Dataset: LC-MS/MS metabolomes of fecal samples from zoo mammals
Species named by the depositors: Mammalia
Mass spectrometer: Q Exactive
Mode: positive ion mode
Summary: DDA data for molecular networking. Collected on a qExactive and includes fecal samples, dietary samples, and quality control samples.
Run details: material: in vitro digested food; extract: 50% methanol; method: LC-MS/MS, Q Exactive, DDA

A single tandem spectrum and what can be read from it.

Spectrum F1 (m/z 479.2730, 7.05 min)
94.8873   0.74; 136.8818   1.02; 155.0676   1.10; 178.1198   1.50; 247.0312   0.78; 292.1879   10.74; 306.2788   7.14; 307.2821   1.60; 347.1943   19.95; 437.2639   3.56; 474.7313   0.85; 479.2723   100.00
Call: Likely formula C23H40N2O7 ([M+Na]+, ion C23H40N2NaO7+). This scan alone may not settle the call. (p = 0.75).
Annotated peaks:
- 479.2723: C23H40N2NaO7+ precursor
- 437.2639: C23H37N2O6+ (H3NaO lost)
- 347.1943: C17H28N2NaO4+
- 306.2788: C20H36NO+
- 292.1879: C15H27NNaO3+
- 178.1198: C9H17NNaO+
- 155.0676: C6H12NaO3+
